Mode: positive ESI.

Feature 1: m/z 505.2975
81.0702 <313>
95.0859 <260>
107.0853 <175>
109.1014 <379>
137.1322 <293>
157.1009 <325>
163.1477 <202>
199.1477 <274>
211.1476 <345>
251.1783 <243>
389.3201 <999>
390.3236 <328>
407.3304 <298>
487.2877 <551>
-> Precursor loses H2O to 487.2877. By mass alone: 163.1477 C12H19+, 157.1009 C12H13+, 137.1322 C10H17+, 109.1014 C8H13+, 107.0853 C8H11+, 95.0859 C7H11+, 81.0702 C6H9+. tR 8.4 min.

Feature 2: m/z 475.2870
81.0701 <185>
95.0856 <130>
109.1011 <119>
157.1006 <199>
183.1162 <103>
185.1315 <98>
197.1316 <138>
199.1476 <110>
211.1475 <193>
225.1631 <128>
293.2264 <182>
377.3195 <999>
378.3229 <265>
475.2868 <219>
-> Ranked ion formulas (unconfirmed): C28H43O4S+ (score 0.43, explains 89%). By mass alone: 157.1006 C12H13+, 109.1011 C8H13+, 95.0856 C7H11+, 81.0701 C6H9+. tR 10.4 min.

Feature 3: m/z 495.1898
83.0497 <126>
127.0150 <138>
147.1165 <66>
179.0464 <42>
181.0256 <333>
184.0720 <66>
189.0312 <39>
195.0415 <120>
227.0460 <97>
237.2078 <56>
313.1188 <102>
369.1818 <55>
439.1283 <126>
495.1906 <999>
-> Tentative composition C24H28N6O4P+. This ion alone may not settle the call. Estimated probability 0.80. tR 8.8 min.
Fragment ions: 83.0497: C5H7O+ | 127.0150: C2H8O4P+ | 147.1165: C11H15+ | 179.0464: C6H12O4P+ | 189.0312: C7H10O4P+ | 227.0460: C10H12O4P+ | 439.1283: C20H20N6O4P+ | 495.1906: C24H28N6O4P+ precursor

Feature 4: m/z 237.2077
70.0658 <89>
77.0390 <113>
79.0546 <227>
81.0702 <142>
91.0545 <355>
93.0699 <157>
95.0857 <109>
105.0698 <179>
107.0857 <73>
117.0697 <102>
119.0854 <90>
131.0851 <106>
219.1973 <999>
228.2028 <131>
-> Precursor loses H2O to 219.1973. tR 8.8 min.

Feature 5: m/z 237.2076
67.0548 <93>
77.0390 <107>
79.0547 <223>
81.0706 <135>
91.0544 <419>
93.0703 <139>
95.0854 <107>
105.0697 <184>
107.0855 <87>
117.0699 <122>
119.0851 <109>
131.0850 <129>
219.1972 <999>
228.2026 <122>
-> Precursor loses H2O to 219.1972. tR 8.5 min.

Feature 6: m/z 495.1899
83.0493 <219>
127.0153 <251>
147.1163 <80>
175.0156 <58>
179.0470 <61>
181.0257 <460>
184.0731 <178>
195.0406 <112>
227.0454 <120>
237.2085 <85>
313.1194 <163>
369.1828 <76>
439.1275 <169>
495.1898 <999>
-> Tentative composition C24H28N6O4P+. This ion alone may not settle the call. Estimated probability 0.80. tR 8.8 min.
Fragment ions: 83.0493: C5H7O+ | 127.0153: C2H8O4P+ | 147.1163: C11H15+ | 175.0156: C6H8O4P+ | 184.0731: C5H15NO4P+ | 313.1194: C18H13N6+ | 439.1275: C20H20N6O4P+ | 495.1898: C24H28N6O4P+ precursor

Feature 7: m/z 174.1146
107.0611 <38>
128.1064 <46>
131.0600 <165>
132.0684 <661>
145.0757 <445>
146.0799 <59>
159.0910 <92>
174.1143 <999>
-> Precursor loses C3H6 to 132.0684. By mass alone: 159.0910 C10H11N2+, 145.0757 C9H9N2+, 131.0600 C8H7N2+. tR 6.8 min.

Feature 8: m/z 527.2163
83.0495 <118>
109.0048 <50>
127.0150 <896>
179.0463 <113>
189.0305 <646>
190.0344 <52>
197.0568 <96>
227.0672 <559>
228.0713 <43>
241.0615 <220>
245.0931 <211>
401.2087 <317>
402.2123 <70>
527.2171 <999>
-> Ion C22H41O10P2+, likely [M+H]+ of C22H40O10P2; structure open. Estimated probability 0.79. tR 8.5 min.
Chance of each structure for C22H40O10P2 [M+H]+: COP(=O)(OC)OCC(CO)(CO)COP(=O)(OC)Oc1ccc(C(C)(C)C)cc1C(C)(C)C (in silico) (0.14) | not listed (0.86)
Fragment ions: 83.0495: C5H7O+ | 109.0048: C2H6O3P+ | 127.0150: C2H8O4P+ | 179.0463: C6H12O4P+ | 189.0305: C7H10O4P+ | 197.0568: C6H14O5P+ | 227.0672: C7H16O6P+ | 241.0615: C11H14O4P+ | 245.0931: C11H18O4P+ | 401.2087: C20H34O6P+ | 527.2171: C22H41O10P2+ precursor

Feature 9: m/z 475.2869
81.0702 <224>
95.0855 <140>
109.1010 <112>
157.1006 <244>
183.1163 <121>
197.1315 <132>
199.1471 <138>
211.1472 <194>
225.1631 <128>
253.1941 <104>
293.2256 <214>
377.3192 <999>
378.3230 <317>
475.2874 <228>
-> By mass alone: 157.1006 C12H13+, 109.1010 C8H13+, 95.0855 C7H11+, 81.0702 C6H9+. tR 10.4 min.

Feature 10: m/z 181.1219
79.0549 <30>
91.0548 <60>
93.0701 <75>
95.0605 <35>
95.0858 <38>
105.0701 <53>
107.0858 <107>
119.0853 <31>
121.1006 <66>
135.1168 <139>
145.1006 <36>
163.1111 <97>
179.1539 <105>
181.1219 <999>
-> Likely Dihydroactinidiolide, CC1(C)CCCC2(C)OC(=O)C=C12 (C11H16O2, [M+H]+). Likely class: Benzofurans. Estimated probability 0.80. tR 7.0 min.
Chance of each structure for C11H16O2 [M+H]+: Dihydroactinidiolide, CC1(C)CCCC2(C)OC(=O)C=C12 (0.80) | not listed (0.20)
Fragment ions: 79.0549: C6H7+ | 91.0548: C7H7+ | 93.0701: C7H9+ | 95.0858: C7H11+ | 105.0701: C8H9+ | 107.0858: C8H11+ | 119.0853: C9H11+ | 121.1006: C9H13+ | 135.1168: C10H15+ | 145.1006: C11H13+ | 163.1111: C11H15O+ | 181.1219: C11H17O2+ precursor

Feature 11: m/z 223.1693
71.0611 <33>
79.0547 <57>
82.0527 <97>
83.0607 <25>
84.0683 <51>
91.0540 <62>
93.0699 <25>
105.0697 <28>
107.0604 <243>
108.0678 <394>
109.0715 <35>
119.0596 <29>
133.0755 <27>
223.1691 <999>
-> Tentative composition C14H23O2+. This spectrum alone may not be enough to confirm it. tR 7.4 min.

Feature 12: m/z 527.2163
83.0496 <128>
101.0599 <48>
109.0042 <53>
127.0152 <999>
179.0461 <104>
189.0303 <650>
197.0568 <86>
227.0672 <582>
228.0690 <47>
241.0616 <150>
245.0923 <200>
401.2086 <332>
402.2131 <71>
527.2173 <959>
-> Ion C22H41O10P2+, likely [M+H]+ of C22H40O10P2; structure open. Estimated probability 0.80. tR 8.5 min.
Chance of each structure for C22H40O10P2 [M+H]+: COP(=O)(OC)OCC(CO)(CO)COP(=O)(OC)Oc1ccc(C(C)(C)C)cc1C(C)(C)C (in silico) (0.14) | not listed (0.86)
Fragment ions: 83.0496: C5H7O+ | 101.0599: C5H9O2+ | 109.0042: C2H6O3P+ | 127.0152: C2H8O4P+ | 179.0461: C6H12O4P+ | 189.0303: C7H10O4P+ | 197.0568: C6H14O5P+ | 227.0672: C7H16O6P+ | 241.0616: C11H14O4P+ | 401.2086: C20H34O6P+ | 527.2173: C22H41O10P2+ precursor

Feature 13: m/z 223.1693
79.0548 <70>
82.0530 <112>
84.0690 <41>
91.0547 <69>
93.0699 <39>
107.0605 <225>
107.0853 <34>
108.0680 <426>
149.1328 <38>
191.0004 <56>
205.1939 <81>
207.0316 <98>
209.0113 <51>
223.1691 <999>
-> By mass alone: 149.1328 C11H17+, 107.0853 C8H11+, 93.0699 C7H9+, 91.0547 C7H7+, 79.0548 C6H7+. tR 7.4 min.

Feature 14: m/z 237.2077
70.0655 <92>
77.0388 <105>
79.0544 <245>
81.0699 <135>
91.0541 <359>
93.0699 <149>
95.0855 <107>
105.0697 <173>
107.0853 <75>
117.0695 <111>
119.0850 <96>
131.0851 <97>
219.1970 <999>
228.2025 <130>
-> Precursor loses H2O to 219.1970. By mass alone: 70.0655 C4H8N+. tR 8.8 min.

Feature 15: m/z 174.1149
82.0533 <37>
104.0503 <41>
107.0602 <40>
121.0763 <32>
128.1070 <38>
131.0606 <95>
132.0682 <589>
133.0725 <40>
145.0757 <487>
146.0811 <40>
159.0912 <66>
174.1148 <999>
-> Precursor loses C3H6 to 132.0682. By mass alone: 159.0912 C10H11N2+, 145.0757 C9H9N2+, 131.0606 C8H7N2+, 121.0763 C7H9N2+, 107.0602 C6H7N2+. tR 6.7 min.

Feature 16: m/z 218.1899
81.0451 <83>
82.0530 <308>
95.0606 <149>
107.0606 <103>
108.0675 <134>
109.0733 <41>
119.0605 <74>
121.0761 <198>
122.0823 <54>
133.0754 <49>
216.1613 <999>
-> Tentative composition C15H24N+. This ion alone may not settle the call. Much of the strong signal is not assigned to this ion. tR 7.2 min.

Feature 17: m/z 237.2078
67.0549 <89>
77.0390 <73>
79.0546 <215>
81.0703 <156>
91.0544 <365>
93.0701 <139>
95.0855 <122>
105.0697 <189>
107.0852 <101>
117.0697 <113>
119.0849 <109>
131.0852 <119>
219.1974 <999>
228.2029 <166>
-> Precursor loses H2O to 219.1974. tR 8.6 min.

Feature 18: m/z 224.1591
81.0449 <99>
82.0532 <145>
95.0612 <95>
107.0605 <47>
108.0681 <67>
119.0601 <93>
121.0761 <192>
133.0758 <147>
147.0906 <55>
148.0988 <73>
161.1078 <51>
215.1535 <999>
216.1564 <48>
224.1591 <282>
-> No annotation. tR 7.0 min.

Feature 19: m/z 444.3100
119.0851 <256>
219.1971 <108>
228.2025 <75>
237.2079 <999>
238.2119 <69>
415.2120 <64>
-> Ranked ion formulas (unconfirmed): C27H42NO4+ (score 0.51, explains 70%). The first would be C27H41NO4 as [M+H]+. By mass alone: 119.0851 C9H11+. tR 8.7 min.

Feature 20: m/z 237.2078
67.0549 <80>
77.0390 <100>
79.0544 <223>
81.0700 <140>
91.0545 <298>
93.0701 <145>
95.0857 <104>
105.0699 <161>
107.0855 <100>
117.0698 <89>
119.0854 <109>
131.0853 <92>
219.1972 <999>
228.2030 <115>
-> Precursor loses H2O to 219.1972. tR 8.5 min.

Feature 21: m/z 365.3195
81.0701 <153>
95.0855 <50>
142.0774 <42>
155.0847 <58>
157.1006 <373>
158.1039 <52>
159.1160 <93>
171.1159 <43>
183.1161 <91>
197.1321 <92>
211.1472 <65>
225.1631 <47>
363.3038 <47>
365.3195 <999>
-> Tentative composition C27H41+. Estimated probability 0.70. tR 11.0 min.
Fragment ions: 81.0701: C6H9+ | 95.0855: C7H11+ | 142.0774: C11H10+• | 155.0847: C12H11+ | 157.1006: C12H13+ | 159.1160: C12H15+ | 171.1159: C13H15+ | 183.1161: C14H15+ | 197.1321: C15H17+ | 211.1472: C16H19+ | 225.1631: C17H21+ | 365.3195: C27H41+ precursor

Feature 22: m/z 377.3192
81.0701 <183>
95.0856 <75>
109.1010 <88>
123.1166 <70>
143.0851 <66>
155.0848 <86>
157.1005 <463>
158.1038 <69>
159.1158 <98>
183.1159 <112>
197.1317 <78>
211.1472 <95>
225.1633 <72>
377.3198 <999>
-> Tentative composition C28H41+. Estimated probability 0.81. tR 10.2 min.
Chance of each structure for C28H44O2 [M+H-2H2O]+: 1alpha-hydroxyvitamin D2, C=C1C(=CC=C2CCCC3(C)C2CCC3C(C)C=CC(C)C(C)C)CC(O)CC1O (0.30) | not listed (0.70)
Fragment ions: 81.0701: C6H9+ | 95.0856: C7H11+ | 109.1010: C8H13+ | 123.1166: C9H15+ | 143.0851: C11H11+ | 155.0848: C12H11+ | 157.1005: C12H13+ | 159.1158: C12H15+ | 183.1159: C14H15+ | 197.1317: C15H17+ | 211.1472: C16H19+ | 225.1633: C17H21+ | 377.3198: C28H41+ precursor

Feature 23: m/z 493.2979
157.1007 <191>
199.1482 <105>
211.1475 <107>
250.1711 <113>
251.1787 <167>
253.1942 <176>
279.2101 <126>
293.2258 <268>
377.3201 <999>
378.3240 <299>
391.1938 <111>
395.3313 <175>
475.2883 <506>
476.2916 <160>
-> Precursor loses H2O to 475.2883. By mass alone: 157.1007 C12H13+. tR 8.0 min.

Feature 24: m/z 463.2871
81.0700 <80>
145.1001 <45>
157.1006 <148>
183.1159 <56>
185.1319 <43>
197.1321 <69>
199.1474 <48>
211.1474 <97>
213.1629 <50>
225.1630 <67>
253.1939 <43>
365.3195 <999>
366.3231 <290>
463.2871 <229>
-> Ranked ion formulas (unconfirmed): C27H43O4S+ (score 0.34, explains 79%). By mass alone: 157.1006 C12H13+, 81.0700 C6H9+. tR 11.1 min.

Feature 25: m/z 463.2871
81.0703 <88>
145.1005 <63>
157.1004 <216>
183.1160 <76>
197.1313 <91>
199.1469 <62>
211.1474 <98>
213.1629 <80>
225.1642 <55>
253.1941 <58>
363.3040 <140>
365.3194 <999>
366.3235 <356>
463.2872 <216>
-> By mass alone: 157.1004 C12H13+, 145.1005 C11H13+, 81.0703 C6H9+. tR 10.9 min.

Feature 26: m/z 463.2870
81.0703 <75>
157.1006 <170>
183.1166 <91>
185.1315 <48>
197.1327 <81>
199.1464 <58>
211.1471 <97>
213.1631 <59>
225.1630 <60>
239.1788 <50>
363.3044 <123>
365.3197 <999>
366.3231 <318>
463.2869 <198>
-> By mass alone: 157.1006 C12H13+, 81.0703 C6H9+. tR 11.0 min.

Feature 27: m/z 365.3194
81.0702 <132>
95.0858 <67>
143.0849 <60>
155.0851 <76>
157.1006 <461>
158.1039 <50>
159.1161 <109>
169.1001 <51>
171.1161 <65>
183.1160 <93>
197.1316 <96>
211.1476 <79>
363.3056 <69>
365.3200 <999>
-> Ion C27H41+, likely [M+H-2H2O]+ of C27H44O2; structure open. Estimated probability 0.82. tR 10.9 min.
Chance of each structure for C27H44O2 [M+H-2H2O]+: CC(C)CCCC(C)C1CCC2C3C=CC4=CC(O)CC(O)C4(C)C3CCC12C (0.07) | CC1=C(C=CC2=CCCC3(C)C2CCC3C(C)CCCC(C)C)CC(O)CC1O (0.07) | CC(C)CCCC(C)C1CCC2C3=C(CCC21C)C1(C)CCC(O)CC1=CC3O (in silico) (0.05) | not listed (0.81)
Fragment ions: 81.0702: C6H9+ | 95.0858: C7H11+ | 143.0849: C11H11+ | 155.0851: C12H11+ | 157.1006: C12H13+ | 159.1161: C12H15+ | 169.1001: C13H13+ | 171.1161: C13H15+ | 183.1160: C14H15+ | 197.1316: C15H17+ | 211.1476: C16H19+ | 365.3200: C27H41+ precursor

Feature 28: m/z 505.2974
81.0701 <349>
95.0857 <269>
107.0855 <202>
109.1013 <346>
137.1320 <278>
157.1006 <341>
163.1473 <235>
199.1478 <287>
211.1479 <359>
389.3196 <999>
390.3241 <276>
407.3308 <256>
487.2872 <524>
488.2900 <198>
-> Precursor loses H2O to 487.2872. By mass alone: 157.1006 C12H13+, 137.1320 C10H17+, 109.1013 C8H13+, 107.0855 C8H11+, 95.0857 C7H11+, 81.0701 C6H9+. tR 8.4 min.

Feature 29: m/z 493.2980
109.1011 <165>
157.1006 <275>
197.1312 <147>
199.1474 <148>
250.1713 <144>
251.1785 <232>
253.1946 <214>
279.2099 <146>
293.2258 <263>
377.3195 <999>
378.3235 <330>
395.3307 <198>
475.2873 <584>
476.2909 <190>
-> Precursor loses H2O to 475.2873. By mass alone: 157.1006 C12H13+, 109.1011 C8H13+. tR 8.0 min.

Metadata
Source: Lamellodysidea (sponge)
Sample: extract: dichloromethane-methanol (1:1); material: frozen sponge tissue; method: C18 reversed phase, positive ESI, Bruker ImpactII Qq-TOF; setting: Solomon Islands
Data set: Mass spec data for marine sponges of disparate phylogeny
